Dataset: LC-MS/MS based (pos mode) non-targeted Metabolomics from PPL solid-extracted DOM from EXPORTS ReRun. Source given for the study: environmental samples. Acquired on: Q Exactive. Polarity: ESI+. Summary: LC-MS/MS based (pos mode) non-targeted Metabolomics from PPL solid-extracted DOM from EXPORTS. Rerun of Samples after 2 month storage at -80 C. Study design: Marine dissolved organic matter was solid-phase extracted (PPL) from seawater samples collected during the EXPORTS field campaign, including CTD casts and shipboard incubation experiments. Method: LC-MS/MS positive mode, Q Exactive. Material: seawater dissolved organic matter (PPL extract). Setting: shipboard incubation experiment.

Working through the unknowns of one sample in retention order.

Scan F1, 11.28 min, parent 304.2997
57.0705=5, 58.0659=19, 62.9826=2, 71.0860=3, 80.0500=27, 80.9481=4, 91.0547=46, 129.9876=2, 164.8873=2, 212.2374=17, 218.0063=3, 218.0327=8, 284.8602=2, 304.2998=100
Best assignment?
Likely Benzododecinium, CCCCCCCCCCCC[N+](C)(C)Cc1ccccc1 or a close isomer (C21H38N, [M]+).
Candidates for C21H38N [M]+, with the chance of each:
0.70 Benzododecinium, CCCCCCCCCCCC[N+](C)(C)Cc1ccccc1
0.06 Cetylpyridinium, CCCCCCCCCCCCCCCC[n+]1ccccc1
0.24 other
Annotated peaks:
57.0705 C4H9+
58.0659 C3H8N+
71.0860 C5H11+
80.0500 C5H6N+
91.0547 C7H7+
212.2374 C14H30N+
304.2998 C21H38N+ precursor

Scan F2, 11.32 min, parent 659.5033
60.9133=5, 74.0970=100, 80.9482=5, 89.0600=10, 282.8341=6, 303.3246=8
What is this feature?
Fragments with one fitting formula: 89.0600 C4H9O2+, 74.0970 C4H12N+.

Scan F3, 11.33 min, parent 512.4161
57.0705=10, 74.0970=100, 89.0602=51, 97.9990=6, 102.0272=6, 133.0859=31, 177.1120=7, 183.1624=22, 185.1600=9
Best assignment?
Best ion formula, uncertain: C26H58NO8+.
Annotated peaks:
57.0705 C4H9+
89.0602 C4H9O2+
133.0859 C6H13O3+
177.1120 C8H17O4+

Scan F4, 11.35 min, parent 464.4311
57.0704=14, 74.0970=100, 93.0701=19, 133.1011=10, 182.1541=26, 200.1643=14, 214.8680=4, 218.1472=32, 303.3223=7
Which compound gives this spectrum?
Fragments with one fitting formula: 133.1011 C10H13+, 93.0701 C7H9+, 74.0970 C4H12N+, 57.0704 C4H9+.

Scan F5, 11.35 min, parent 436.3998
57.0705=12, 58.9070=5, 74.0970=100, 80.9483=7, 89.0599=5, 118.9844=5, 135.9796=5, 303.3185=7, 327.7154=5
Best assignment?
Composition C24H54NO5+; not identified further. Class: Organooxygen compounds. This scan alone may not settle the call.
Annotated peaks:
57.0705 C4H9+

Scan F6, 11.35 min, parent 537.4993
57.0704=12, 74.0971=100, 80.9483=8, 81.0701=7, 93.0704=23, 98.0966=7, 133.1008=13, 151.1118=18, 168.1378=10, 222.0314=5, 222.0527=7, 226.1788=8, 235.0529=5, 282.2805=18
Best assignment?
Ranked ion formulas (unconfirmed): C33H65N2O3+ (59% of fragment height). The first would be C33H64N2O3 as [M+H]+. If C33H65N2O3+: fragment formulas: 282.2805 C18H36NO+, 168.1378 C10H18NO+, 151.1118 C10H15O+, 133.1008 C10H13+, 98.0966 C6H12N+, 93.0704 C7H9+, 81.0701 C6H9+, 74.0971 C4H12N+, 57.0704 C4H9+.

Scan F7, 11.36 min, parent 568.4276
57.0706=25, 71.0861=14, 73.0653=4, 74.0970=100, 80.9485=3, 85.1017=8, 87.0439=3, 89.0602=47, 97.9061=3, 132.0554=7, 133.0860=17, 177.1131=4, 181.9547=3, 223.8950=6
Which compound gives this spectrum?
Fragments with one fitting formula: 133.0860 C6H13O3+, 132.0554 C7H6N3+, 89.0602 C4H9O2+, 85.1017 C6H13+, 74.0970 C4H12N+, 71.0861 C5H11+, 57.0706 C4H9+.

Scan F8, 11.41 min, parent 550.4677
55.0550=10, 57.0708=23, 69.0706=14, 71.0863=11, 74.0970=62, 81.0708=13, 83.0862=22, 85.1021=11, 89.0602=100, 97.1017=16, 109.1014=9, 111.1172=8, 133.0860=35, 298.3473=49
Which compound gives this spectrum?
Best ion formula, uncertain: C30H64NO7+.
Annotated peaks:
55.0550 C4H7+
57.0708 C4H9+
69.0706 C5H9+
71.0863 C5H11+
81.0708 C6H9+
83.0862 C6H11+
85.1021 C6H13+
97.1017 C7H13+
109.1014 C8H13+
111.1172 C8H15+
298.3473 C20H44N+

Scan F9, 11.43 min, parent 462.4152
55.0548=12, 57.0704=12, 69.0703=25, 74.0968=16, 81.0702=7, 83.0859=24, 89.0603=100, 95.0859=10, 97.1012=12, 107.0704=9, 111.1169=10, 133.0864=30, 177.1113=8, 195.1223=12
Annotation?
Tentatively 2-[2-[2-(2-octadec-9-enoxyethoxy)ethoxy]ethoxy]ethanol, CCCCCCCCC=CCCCCCCCCOCCOCCOCCOCCO or a related isomer (C26H52O5, [M+NH4]+). Class: Organooxygen compounds.
Candidates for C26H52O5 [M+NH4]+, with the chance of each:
0.62 2-[2-[2-(2-octadec-9-enoxyethoxy)ethoxy]ethoxy]ethanol, CCCCCCCCC=CCCCCCCCCOCCOCCOCCOCCO
0.38 other
Annotated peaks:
55.0548 C4H7+
57.0704 C4H9+
69.0703 C5H9+
81.0702 C6H9+
83.0859 C6H11+
95.0859 C7H11+
97.1012 C7H13+
107.0704 C4H11O3+
111.1169 C8H15+
195.1223 C8H19O5+

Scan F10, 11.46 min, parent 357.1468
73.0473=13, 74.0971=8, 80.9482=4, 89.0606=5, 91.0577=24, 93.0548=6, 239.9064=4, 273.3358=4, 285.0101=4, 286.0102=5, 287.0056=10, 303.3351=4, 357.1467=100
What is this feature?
Fragments with one fitting formula: 93.0548 C3H9O3+, 74.0971 C4H12N+.

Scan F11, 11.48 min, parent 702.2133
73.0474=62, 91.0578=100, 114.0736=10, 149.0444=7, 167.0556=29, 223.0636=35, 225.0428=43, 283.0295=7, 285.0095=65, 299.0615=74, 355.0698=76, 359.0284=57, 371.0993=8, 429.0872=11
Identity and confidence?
Likely siloxane background ion.

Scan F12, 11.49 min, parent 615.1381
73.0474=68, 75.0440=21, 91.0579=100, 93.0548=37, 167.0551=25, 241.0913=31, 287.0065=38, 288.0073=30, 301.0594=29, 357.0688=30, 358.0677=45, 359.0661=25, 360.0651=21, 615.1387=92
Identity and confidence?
Fragments with one fitting formula: 93.0548 C3H9O3+, 75.0440 C3H7O2+.

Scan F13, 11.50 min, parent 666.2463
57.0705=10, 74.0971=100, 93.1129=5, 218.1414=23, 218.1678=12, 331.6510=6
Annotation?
Fragments with one fitting formula: 74.0971 C4H12N+, 57.0705 C4H9+.

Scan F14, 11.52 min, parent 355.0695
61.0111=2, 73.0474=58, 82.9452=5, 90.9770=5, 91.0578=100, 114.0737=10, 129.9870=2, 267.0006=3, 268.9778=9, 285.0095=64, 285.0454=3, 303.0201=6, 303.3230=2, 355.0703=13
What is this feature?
Likely siloxane background ion.

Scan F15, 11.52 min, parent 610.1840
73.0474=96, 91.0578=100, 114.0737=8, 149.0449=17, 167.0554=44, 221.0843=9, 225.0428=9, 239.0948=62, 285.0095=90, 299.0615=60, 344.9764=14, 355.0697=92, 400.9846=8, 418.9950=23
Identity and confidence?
Likely siloxane background ion.

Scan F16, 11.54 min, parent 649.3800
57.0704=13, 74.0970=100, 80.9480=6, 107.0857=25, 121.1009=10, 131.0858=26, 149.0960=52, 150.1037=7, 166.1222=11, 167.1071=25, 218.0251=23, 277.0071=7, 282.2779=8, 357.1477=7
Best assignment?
Fragments with one fitting formula: 149.0960 C10H13O+, 131.0858 C10H11+, 107.0857 C8H11+, 74.0970 C4H12N+, 57.0704 C4H9+.

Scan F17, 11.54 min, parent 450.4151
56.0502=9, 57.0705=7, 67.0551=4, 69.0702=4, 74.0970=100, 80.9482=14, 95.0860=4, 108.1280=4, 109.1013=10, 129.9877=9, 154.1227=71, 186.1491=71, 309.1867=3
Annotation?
Fragments with one fitting formula: 154.1227 C9H16NO+, 109.1013 C8H13+, 74.0970 C4H12N+, 57.0705 C4H9+.

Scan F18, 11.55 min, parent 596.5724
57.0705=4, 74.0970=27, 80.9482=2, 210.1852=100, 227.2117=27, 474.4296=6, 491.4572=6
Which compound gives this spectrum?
Fragments with one fitting formula: 74.0970 C4H12N+. Ranked ion formulas (unconfirmed): C36H74N3O3+ (75% of fragment height).

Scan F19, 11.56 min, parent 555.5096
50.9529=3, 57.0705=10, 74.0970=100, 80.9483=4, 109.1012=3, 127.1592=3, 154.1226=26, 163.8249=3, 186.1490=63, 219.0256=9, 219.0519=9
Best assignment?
Ranked ion formulas (unconfirmed): C33H67N2O4+ (68% of fragment height). The first would be C33H66N2O4 as [M+H]+. If C33H67N2O4+: peaks explained: 186.1490 C10H20NO2+, 154.1226 C9H16NO+, 74.0970 C4H12N+, 57.0705 C4H9+.

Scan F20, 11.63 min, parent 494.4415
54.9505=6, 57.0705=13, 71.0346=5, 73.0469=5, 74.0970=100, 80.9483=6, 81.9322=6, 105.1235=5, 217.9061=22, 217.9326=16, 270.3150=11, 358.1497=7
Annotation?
Best ion formula, uncertain: C27H60NO6+. This ion alone may not settle the call.
Annotated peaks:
57.0705 C4H9+
74.0970 C4H12N+

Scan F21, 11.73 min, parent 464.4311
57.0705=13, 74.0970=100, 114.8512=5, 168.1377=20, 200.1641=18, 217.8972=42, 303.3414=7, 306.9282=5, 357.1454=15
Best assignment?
Fragments with one fitting formula: 74.0970 C4H12N+, 57.0705 C4H9+.

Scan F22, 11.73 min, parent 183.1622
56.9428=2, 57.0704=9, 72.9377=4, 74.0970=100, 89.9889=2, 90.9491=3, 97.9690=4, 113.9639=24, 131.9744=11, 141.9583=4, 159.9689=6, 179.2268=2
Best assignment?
Fragments with one fitting formula: 74.0970 C4H12N+.

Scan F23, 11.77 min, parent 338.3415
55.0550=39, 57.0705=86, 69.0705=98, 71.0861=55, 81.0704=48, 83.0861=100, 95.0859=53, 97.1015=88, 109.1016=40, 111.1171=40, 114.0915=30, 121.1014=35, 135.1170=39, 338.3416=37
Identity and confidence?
C22H44NO+; most likely C22H43NO as [M+H]+. No structure assigned. Class: Fatty Acyls.
Annotated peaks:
55.0550 C4H7+
57.0705 C4H9+
69.0705 C5H9+
71.0861 C5H11+
81.0704 C6H9+
83.0861 C6H11+
95.0859 C7H11+
97.1015 C7H13+
109.1016 C8H13+
111.1171 C8H15+
114.0915 C6H12NO+
121.1014 C9H13+
135.1170 C10H15+
338.3416 C22H44NO+ precursor

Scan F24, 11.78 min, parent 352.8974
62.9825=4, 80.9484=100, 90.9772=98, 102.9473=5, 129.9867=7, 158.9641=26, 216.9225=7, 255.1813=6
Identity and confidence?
Likely inorganic or metal-containing ion.

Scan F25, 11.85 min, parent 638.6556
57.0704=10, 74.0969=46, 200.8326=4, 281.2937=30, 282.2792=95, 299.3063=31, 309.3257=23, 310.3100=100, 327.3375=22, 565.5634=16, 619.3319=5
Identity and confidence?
Fragments with one fitting formula: 74.0969 C4H12N+, 57.0704 C4H9+.

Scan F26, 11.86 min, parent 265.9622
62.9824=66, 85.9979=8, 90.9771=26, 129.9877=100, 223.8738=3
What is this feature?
Likely inorganic or metal-containing ion.

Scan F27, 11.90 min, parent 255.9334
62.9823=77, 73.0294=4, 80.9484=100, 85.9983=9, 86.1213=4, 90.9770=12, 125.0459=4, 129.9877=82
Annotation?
Likely inorganic or metal-containing ion.

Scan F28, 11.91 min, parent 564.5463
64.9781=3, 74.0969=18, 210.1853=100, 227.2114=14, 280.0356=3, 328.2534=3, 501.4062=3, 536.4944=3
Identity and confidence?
Fragments with one fitting formula: 74.0969 C4H12N+. Ranked ion formulas (unconfirmed): C35H70N3O2+ (53% of fragment height).

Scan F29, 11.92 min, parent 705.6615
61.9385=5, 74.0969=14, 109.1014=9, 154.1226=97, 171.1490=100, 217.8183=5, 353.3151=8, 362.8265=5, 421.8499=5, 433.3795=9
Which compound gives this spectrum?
Fragments with one fitting formula: 154.1226 C9H16NO+, 109.1014 C8H13+, 74.0969 C4H12N+.
